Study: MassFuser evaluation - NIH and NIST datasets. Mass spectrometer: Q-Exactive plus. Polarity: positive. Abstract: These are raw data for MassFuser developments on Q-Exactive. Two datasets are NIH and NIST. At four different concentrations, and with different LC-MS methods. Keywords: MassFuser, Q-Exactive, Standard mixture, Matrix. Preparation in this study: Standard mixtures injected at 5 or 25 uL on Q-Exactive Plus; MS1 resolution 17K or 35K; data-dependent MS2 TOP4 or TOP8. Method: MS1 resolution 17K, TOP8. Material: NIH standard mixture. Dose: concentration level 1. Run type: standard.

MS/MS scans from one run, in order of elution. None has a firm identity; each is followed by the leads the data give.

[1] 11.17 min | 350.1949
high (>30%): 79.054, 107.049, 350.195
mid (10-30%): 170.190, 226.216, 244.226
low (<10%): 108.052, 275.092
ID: Fragments with one fitting formula: 170.190 C11H24N+, 79.054 C6H7+. Candidate ion formulas, none certain: C19H28NO5+ (score 0.27, explains 72%).

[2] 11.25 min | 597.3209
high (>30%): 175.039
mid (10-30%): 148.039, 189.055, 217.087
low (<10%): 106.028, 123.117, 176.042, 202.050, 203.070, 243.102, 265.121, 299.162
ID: Ion C38H45O6+, likely [2M+H]+ of C19H22O3; structure open. Another ion of the same compound would help confirm this. Estimated probability 0.82.
Fragment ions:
  299.162 C19H23O3+
  265.121 C18H17O2+
  243.102 C15H15O3+
  217.087 C13H13O3+
  203.070 C12H11O3+
  189.055 C11H9O3+
  175.039 C10H7O3+

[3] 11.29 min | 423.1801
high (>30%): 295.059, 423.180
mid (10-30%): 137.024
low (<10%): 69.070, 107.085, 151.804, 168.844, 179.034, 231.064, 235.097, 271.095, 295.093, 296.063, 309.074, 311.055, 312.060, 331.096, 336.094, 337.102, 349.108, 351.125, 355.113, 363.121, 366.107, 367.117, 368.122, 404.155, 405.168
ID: Ion C25H27O6+, likely [M+H]+ of C25H26O6; structure open. Estimated probability 0.77.
Ranked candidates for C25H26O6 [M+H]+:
  5% C=C(C)CCc1c(O)c(CC(O)=C(C)C)c2occ(-c3ccc(O)cc3)c(=O)c2c1O
  4% C=C(C)C(O)Cc1c(O)c(CC=C(C)C)c2occ(-c3ccc(O)cc3)c(=O)c2c1O
  3% C=C(C)C(O)Cc1c(O)c(CC=C(C)C)c(O)c2c(=O)c(-c3ccc(O)cc3)coc12
  88% other
Fragment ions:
  423.180 precursor
  405.168 C25H25O5+
  367.117 C21H19O6+
  363.121 C22H19O5+
  349.108 C21H17O5+
  311.055 C17H11O6+
  295.059 C17H11O5+
  271.095 C16H15O4+
  235.097 C13H15O4+
  231.064 C13H11O4+
  179.034 C9H7O4+
  137.024 C7H5O3+

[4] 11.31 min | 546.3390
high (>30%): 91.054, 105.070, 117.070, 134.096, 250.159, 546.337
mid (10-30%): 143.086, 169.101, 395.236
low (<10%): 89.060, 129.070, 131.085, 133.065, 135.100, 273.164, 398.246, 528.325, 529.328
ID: Fragments with one fitting formula: 169.101 C13H13+, 143.086 C11H11+, 134.096 C9H12N+, 117.070 C9H9+, 105.070 C8H9+, 91.054 C7H7+. Candidate ion formulas, none certain: C38H44NO2+ (score 0.19, explains 92%).

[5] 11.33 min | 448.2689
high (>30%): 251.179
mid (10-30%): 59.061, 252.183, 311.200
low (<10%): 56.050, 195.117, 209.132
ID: Best ion formula, uncertain: C25H38NO6+. Estimated probability 0.85.
Fragment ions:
  311.200 C21H27O2+
  251.179 C19H23+
  209.132 C16H17+

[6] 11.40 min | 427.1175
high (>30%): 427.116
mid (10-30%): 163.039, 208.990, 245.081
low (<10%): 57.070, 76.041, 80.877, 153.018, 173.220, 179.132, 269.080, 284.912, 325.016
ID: Fragments with one fitting formula: 57.070 C4H9+.

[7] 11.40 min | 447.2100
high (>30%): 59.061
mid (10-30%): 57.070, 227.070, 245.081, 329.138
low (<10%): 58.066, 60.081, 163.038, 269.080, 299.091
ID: Fragments with one fitting formula: 59.061 C2H7N2+, 58.066 C3H8N+, 57.070 C4H9+. Candidate ion formulas, none certain: C23H31N2O7+ (score 0.09, explains 100%).

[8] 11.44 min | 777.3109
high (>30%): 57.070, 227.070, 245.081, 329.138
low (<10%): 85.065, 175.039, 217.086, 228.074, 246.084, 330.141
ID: Best ion formula, uncertain: C42H49O14+. Estimated probability 0.56.
Fragment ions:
  329.138 C19H21O5+
  245.081 C14H13O4+
  227.070 C14H11O3+
  175.039 C10H7O3+
  85.065 C5H9O+
  57.070 C4H9+

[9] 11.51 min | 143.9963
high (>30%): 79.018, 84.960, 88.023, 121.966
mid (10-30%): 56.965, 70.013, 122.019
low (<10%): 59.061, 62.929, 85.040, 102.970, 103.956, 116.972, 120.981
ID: Fragments with one fitting formula: 79.018 C5H3O+.

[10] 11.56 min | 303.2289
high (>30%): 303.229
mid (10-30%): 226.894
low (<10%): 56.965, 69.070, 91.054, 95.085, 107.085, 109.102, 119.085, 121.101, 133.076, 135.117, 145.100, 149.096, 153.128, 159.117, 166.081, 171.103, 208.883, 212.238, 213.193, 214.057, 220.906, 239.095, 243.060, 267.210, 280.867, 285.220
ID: Fragments with one fitting formula: 153.128 C10H17O+, 135.117 C10H15+, 121.101 C9H13+, 109.102 C8H13+, 107.085 C8H11+, 95.085 C7H11+, 91.054 C7H7+, 69.070 C5H9+.

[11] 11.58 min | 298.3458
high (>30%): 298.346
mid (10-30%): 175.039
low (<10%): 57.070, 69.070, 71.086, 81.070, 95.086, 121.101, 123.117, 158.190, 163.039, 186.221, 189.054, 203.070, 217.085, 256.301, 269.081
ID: Fragments with one fitting formula: 158.190 C10H24N+, 81.070 C6H9+, 71.086 C5H11+, 57.070 C4H9+.

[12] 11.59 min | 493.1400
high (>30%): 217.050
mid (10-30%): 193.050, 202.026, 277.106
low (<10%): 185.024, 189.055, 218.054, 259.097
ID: Candidate ion formulas, none certain: C21H27N4O6P2+ (score 0.08, explains 100%).

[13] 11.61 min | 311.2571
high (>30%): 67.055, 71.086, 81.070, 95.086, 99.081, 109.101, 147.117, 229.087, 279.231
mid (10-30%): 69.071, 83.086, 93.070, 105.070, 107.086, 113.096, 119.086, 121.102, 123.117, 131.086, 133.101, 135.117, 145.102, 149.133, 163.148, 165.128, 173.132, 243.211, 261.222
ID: A weak lead: FA 18:2;O methyl ester, C19H34O3, [M+H]+. Estimated probability 0.65.
Fragment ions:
  279.231 C18H31O2+
  261.222 C18H29O+
  243.211 C18H27+
  165.128 C11H17O+
  163.148 C12H19+
  149.133 C11H17+
  147.117 C11H15+
  145.102 C11H13+
  135.117 C10H15+
  133.101 C10H13+
  131.086 C10H11+
  123.117 C9H15+
  121.102 C9H13+
  119.086 C9H11+
  113.096 C7H13O+
  109.101 C8H13+
  107.086 C8H11+
  105.070 C8H9+
  99.081 C6H11O+
  95.086 C7H11+
  93.070 C7H9+
  83.086 C6H11+
  81.070 C6H9+
  71.086 C5H11+
  69.071 C5H9+
  67.055 C5H7+

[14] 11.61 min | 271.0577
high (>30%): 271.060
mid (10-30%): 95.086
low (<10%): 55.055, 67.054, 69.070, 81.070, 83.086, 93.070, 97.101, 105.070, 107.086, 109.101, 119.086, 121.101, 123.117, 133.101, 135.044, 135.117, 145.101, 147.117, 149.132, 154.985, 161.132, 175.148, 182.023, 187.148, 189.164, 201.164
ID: Fragments with one fitting formula: 119.086 C9H11+, 105.070 C8H9+, 93.070 C7H9+, 83.086 C6H11+, 81.070 C6H9+, 69.070 C5H9+, 67.054 C5H7+, 55.055 C4H7+. Candidate ion formulas, none certain: C11H15N2O2S2+ (score 0.11, explains 83%).

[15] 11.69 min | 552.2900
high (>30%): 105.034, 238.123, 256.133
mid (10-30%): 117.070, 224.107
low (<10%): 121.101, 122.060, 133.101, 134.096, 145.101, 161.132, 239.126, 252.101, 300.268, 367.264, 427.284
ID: Fragments with one fitting formula: 161.132 C12H17+, 145.101 C11H13+, 134.096 C9H12N+, 117.070 C9H9+.

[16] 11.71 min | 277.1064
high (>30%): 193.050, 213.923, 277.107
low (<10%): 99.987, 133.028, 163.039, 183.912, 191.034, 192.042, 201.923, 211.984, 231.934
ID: [M+H]+ of C15H16O5; a weak lead is 7-[(3,3-dimethyloxiran-2-yl)methoxy]-6-methoxychromen-2-one, COc1cc2ccc(=O)oc2cc1OCC1OC1(C)C or something close to it. Likely class: Coumarins and derivatives. Estimated probability 0.58.
Fragment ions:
  277.107 precursor
  193.050 C10H9O4+
  191.034 C10H7O4+
  163.039 C9H7O3+
  133.028 C8H5O2+

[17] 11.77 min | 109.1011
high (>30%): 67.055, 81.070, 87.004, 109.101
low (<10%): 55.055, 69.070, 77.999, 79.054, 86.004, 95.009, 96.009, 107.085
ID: Best ion formula, uncertain: C8H13+. Possibly formed in the source. Estimated probability 0.85.
Fragment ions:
  109.101 precursor
  81.070 C6H9+
  67.055 C5H7+
  55.055 C4H7+

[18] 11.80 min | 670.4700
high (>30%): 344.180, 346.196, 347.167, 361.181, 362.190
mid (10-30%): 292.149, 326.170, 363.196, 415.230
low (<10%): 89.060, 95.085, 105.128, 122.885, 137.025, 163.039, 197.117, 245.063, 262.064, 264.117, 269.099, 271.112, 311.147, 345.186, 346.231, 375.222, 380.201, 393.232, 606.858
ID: Fragments with one fitting formula: 95.085 C7H11+, 89.060 C4H9O2+.

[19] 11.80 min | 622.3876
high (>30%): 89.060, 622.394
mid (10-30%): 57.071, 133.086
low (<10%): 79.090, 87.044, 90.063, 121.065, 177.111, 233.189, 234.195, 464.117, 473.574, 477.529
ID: Fragments with one fitting formula: 133.086 C6H13O3+, 89.060 C4H9O2+, 87.044 C4H7O2+, 57.071 C4H9+.
